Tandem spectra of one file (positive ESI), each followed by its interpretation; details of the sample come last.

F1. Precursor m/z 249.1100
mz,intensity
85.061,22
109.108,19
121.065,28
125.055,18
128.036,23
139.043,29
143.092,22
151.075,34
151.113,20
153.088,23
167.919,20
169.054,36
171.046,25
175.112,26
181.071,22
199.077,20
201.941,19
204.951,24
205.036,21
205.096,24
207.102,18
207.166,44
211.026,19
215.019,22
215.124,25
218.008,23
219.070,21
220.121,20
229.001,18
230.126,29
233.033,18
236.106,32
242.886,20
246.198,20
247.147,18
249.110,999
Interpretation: Composition C12H18NaO4+; not identified further. This ion alone may not settle the call. Observed at 3.1 min.

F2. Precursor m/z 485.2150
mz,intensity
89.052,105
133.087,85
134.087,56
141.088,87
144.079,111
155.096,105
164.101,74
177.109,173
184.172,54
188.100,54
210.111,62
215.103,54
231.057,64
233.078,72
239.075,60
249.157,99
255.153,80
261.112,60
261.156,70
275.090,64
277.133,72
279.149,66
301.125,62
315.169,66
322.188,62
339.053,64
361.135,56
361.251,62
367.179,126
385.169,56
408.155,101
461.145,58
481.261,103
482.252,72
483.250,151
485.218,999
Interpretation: Composition C25H34NaO8+; not identified further. This ion alone may not settle the call. Observed at 3.1 min.

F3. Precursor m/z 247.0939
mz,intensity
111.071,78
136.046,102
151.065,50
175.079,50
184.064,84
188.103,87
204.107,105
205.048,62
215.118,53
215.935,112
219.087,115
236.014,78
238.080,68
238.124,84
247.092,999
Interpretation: Ion formula probably C12H16NaO4+. This scan alone may not settle the call. Observed at 3.2 min.

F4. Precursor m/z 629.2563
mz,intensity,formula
81.032,33,C5H5O+
89.056,21,
93.069,35,C7H9+
107.086,22,C8H11+
111.076,19,
123.079,41,C8H11O+
166.092,27,
167.068,24,C9H11O3+
181.048,23,C9H9O4+
209.082,32,C11H13O4+
247.124,30,
254.133,21,
283.169,23,C19H23O2+
305.178,20,
309.166,19,
319.664,21,
321.172,21,
347.092,22,C21H15O5+
347.208,22,C17H31O7+
351.253,27,C21H35O4+
361.689,19,
370.156,19,
407.120,21,C16H23O12+
408.252,21,
409.845,24,
417.023,22,
436.235,19,
443.123,28,
448.524,20,
535.303,27,
567.262,27,C32H39O9+ (CH2O3 lost)
579.325,21,
615.055,24,
625.323,24,
627.318,32,
629.257,999,C33H41O12+ (precursor)
Interpretation: Ion C33H41O12+, likely [M+H]+ of C33H40O12; structure open. This scan alone may not settle the call. Estimated probability 0.75. Observed at 3.2 min.
Possible structures for C33H40O12 [M+H]+ (probability): COc1cc(C(=O)OCC2OC(OC(CCc3ccc(O)cc3)CC(O)CCc3ccc(O)cc3)C(O)C(O)C2O)ccc1O (in silico) (0.14); other (0.86)

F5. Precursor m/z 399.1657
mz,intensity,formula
97.092,58,
105.028,84,
107.083,51,
121.094,51,
125.091,66,
133.085,51,C6H13O3+
137.055,69,
145.044,89,
145.099,51,C11H13+
149.059,999,C9H9O2+
153.088,60,
181.047,51,C9H9O4+
181.103,129,
189.075,109,C8H13O5+
193.081,175,
197.114,53,
205.120,58,C13H17O2+
219.136,51,C14H19O2+
233.102,306,C10H17O6+
240.025,53,
263.060,55,
265.099,53,
282.119,51,
293.099,193,C15H17O6+
309.199,77,
313.206,51,
326.116,51,
337.126,153,C17H21O7+ (C2H6O2 lost)
339.976,93,
343.195,66,
352.136,58,
363.218,53,
365.212,69,
381.266,58,
397.169,89,
397.222,137,
Interpretation: Ion C19H27O9+, likely [M+H]+ of C19H26O9; structure open. This scan alone may not settle the call. Estimated probability 0.86. Observed at 3.3 min.
Possible structures for C19H26O9 [M+H]+ (probability): O=C(CCC(=O)OCCOCCOC(=O)c1ccccc1)OCCOCCO (in silico) (0.10); O=C(O)CCC(=O)OCCOCCOCCOCCOC(=O)c1ccccc1 (in silico) (0.03); other (0.87)

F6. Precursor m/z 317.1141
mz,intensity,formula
97.024,55,C3H6NaO2+
105.029,94,
107.046,88,C5H8NaO+
115.038,55,C5H7O3+
149.059,999,C9H9O2+
150.062,298,
151.110,94,
158.996,123,
162.094,65,
175.110,59,
176.034,71,
181.011,57,
182.995,65,
183.106,69,
185.041,241,
186.087,59,
194.044,55,
201.025,110,
219.013,53,
225.135,51,
231.015,100,
233.065,51,
239.109,69,
243.087,71,
244.038,57,
265.156,55,
272.141,61,
274.102,55,
275.061,80,
277.073,69,
279.039,78,
283.157,76,
291.041,78,
291.088,59,
299.203,69,
317.117,215,
Interpretation: Ion C19H18NaO3+, likely [M+Na]+ of C19H18O3; structure open. This ion alone may not settle the call. Estimated probability 0.71. Observed at 3.0 min.

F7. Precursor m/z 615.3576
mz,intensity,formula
87.040,429,
89.055,774,
133.046,179,
133.082,999,
150.075,196,C5H12NO4+
159.117,162,C12H15+
166.088,378,
168.103,170,C9H14NO2+
177.114,693,
188.097,264,
189.125,187,C13H17O+
199.127,208,
207.067,191,
210.114,548,
221.135,374,C10H21O5+
221.157,174,
232.127,378,
254.142,217,
283.176,510,C12H27O7+
284.178,383,
300.220,174,
305.140,217,
307.176,204,
317.117,387,C21H17O3+
347.124,166,C17H19N2O6+
353.203,208,C18H29N2O5+
358.143,196,
363.186,259,
365.124,179,C18H21O8+
417.141,196,
449.260,170,C24H37N2O6+
474.173,179,
612.202,157,
612.327,272,
612.885,238,
Interpretation: Ion formula probably C34H51N2O8+. This ion alone may not settle the call. Estimated probability 0.51. Observed at 3.0 min.

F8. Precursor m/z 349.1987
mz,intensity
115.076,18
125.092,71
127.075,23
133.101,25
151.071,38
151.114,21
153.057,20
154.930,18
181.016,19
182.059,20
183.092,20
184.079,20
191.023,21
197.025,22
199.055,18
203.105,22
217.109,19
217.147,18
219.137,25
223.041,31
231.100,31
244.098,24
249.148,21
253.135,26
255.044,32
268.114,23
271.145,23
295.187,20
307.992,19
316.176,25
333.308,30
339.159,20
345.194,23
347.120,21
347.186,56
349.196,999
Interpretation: Ion formula probably C20H29O5+. This scan alone may not settle the call. Observed at 3.1 min.

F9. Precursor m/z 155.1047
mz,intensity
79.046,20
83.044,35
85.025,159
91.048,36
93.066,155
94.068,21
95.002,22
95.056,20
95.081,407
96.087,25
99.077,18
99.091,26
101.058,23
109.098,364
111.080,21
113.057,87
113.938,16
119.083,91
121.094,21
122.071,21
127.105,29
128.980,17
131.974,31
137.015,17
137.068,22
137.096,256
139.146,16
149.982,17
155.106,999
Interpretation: Precursor loses 2 H2O to 119.083, C3H6 to 113.057, CH2O2 to 109.098. By mass alone: 99.091 C5H11N2+. Observed at 3.1 min.

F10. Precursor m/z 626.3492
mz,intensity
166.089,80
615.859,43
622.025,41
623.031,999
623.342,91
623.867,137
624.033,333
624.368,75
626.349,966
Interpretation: Ion formula probably C32H52NO11+. This scan alone may not settle the call. Much of the strong signal is not assigned to this ion. Observed at 3.0 min.

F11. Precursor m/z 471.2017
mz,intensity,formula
107.044,41,
137.057,66,
139.033,42,
161.057,56,
165.054,54,C9H9O3+
169.103,42,
175.124,42,
213.103,49,
229.088,84,
233.074,117,
235.080,41,C9H15O7+
249.130,48,C11H21O6+
261.106,124,
262.120,49,
265.136,56,
299.032,45,
306.344,41,
307.155,49,C17H23O5+
309.149,999,C20H21O3+
310.151,251,
327.668,57,
412.000,49,
468.258,45,
469.230,78,
469.271,81,
471.196,73,C26H31O8+ (precursor)
Interpretation: Ion formula probably C26H31O8+. This scan alone may not settle the call. Estimated probability 0.76. Observed at 3.3 min.

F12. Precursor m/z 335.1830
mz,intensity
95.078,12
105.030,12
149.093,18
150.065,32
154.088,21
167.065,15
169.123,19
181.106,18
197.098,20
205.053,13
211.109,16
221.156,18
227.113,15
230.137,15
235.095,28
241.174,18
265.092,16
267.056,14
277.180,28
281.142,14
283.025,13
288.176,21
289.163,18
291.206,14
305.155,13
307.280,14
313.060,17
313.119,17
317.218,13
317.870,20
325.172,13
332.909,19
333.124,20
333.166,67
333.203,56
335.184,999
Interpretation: Ion formula probably C17H28NaO5+. This ion alone may not settle the call. Observed at 3.3 min.

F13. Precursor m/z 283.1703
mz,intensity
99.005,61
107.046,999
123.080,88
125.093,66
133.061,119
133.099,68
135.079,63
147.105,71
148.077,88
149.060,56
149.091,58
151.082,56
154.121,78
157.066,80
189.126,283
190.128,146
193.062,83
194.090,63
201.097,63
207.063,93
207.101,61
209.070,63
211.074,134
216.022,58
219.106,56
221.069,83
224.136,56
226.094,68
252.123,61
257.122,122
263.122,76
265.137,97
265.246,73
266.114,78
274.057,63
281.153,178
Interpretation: Ion formula probably C19H23O2+. This scan alone may not settle the call. Much of the strong signal is not assigned to this ion. Observed at 3.0 min.

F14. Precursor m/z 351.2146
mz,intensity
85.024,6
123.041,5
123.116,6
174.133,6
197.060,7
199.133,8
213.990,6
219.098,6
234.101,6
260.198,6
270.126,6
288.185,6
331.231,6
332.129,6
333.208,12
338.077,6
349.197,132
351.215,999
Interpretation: Ion formula probably C18H32NaO5+. This scan alone may not settle the call. Observed at 3.2 min.

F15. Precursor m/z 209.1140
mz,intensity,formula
83.044,49,
93.067,54,
105.028,109,
111.076,57,
127.071,90,C5H12NaO2+ (C5H6O lost)
149.057,999,C7H10NaO2+ (C3H8O lost)
151.102,51,
153.092,182,C9H13O2+ (CH5NaO lost)
173.134,54,
209.116,159,C10H18NaO3+ (precursor)
Interpretation: Ion formula probably C10H18NaO3+. This scan alone may not settle the call. Estimated probability 0.88. Observed at 3.1 min.
Possible structures for C10H18O3 [M+Na]+ (probability): Cyclobutyrol, CCC(C(=O)O)C1(O)CCCCC1 (0.07); 2-propoxycyclohexane-1-carboxylic acid, CCCOC1CCCCC1C(=O)O (0.03); other (0.90)

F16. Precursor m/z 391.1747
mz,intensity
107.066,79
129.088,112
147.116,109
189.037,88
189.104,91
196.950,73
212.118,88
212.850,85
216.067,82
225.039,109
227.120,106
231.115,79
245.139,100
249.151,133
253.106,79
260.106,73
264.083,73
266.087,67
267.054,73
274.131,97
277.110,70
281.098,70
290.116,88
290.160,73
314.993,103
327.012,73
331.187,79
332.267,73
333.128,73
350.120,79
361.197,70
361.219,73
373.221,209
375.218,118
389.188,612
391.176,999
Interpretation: Ion formula probably C21H27O7+. This ion alone may not settle the call. Observed at 3.3 min.

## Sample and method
Species: Homo sapiens
Mass spectrometer: maXis
Run details: material: skin; clinical group: healthy
Data set: DrugMetabolism
